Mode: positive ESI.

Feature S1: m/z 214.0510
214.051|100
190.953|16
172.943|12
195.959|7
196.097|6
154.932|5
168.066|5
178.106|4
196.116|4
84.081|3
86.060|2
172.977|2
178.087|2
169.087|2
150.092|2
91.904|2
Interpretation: The ion is C7H13NNaO3S+. This ion alone may not settle the call. RT 0.7 min.

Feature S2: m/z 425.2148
226.119|100 [C10H16N3O3+]
150.103|50 [C8H12N3+]
224.102|48 [C8H12N6O2+•]
208.108|15 [C10H14N3O2+]
309.156|15 [C14H21N4O4+]
198.124|12 [C9H16N3O2+]
200.103|10 [C8H14N3O3+]
125.071|9 [C6H9N2O+]
425.215|7 [precursor]
291.142|6 [C9H19N6O5+]
212.104|5
306.155|5
99.055|5 [C4H7N2O+]
224.795|4
264.139|4
80.050|4
Interpretation: Best ion formula, uncertain: C18H29N6O6+. (p = 0.58). RT 0.9 min.

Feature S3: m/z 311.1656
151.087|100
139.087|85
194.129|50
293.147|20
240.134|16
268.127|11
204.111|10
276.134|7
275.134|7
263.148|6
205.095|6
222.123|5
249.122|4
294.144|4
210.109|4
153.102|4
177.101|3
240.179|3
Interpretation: No formula scored well. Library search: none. RT 1.4 min.

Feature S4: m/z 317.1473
317.147|100 [precursor]
204.063|50 [C9H11NNaO3+]
86.097|10 [C5H12N+]
154.084|6 [C6H13NNaO2+]
195.113|3 [C10H15N2O2+]
83.984|2
158.058|2 [C8H9NNaO+]
104.895|2
169.076|2
Interpretation: Tentatively Ile-Tyr, CCC(C)C(N)C(=O)NC(Cc1ccc(O)cc1)C(=O)O or a related isomer (C15H22N2O4, [M+Na]+). (p = 0.60). RT 2.2 min.
Possible structures for C15H22N2O4 [M+Na]+ (probability): Ile-Tyr, CCC(C)C(N)C(=O)NC(Cc1ccc(O)cc1)C(=O)O, p=0.21; H-Leu-Tyr-OH, CC(C)CC(N)C(=O)NC(Cc1ccc(O)cc1)C(=O)O, p=0.19; not listed, p=0.60

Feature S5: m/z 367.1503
86.097|100 [C5H12N+]
132.102|44 [C6H14NO2+]
190.049|13 [C10H8NO3+]
162.055|11 [C9H8NO2+]
105.034|8 [C7H5O+]
146.060|5 [C9H8NO+]
285.123|5 [C16H17N2O3+ (CH6O4 lost)]
236.056|5 [C11H10NO5+]
172.040|4
Interpretation: Best ion formula, uncertain: C17H23N2O7+. (p = 0.77). RT 2.8 min.
Possible structures for C17H22N2O7 [M+H]+ (probability): CC(C)CC(NC(=O)C(CC(=O)O)Cc1ccc([N+](=O)[O-])cc1)C(=O)O, p=0.13; CC(C)CC(NC(=O)NC(Cc1cccc(C(=O)O)c1)C(=O)O)C(=O)O, p=0.03; not listed, p=0.84

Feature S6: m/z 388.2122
120.066|100 [C4H10NO3+]
102.055|49 [C4H8NO2+]
163.076|34 [C10H11O2+]
370.295|12
105.034|11 [C7H5O+]
313.906|6
91.904|6
83.086|5 [C6H11+]
279.292|4
Interpretation: Best ion formula, uncertain: C22H30NO5+. (p = 0.85). RT 5.3 min.

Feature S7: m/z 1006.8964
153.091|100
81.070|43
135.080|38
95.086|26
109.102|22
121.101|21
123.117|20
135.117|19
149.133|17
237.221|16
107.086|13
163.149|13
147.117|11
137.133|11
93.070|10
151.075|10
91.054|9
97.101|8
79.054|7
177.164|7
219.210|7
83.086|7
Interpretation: Low-mass fragments fit 163.149 C12H19+, 149.133 C11H17+, 147.117 C11H15+, 137.133 C10H17+, 135.117 C10H15+, 123.117 C9H15+, 121.101 C9H13+, 109.102 C8H13+, 107.086 C8H11+, 97.101 C7H13+, 95.086 C7H11+, 93.070 C7H9+, 91.054 C7H7+, 83.086 C6H11+, 81.070 C6H9+, 79.054 C6H7+. No formula scored well. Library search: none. RT 5.9 min.

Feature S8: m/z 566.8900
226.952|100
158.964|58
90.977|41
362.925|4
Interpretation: Likely inorganic or metal-containing ion. (p = 0.80). RT 7.3 min.

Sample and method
Sample origin: Bacillus subtilis
Instrument: Q Exactive
Title: Bacillus-Fungus interaction IV
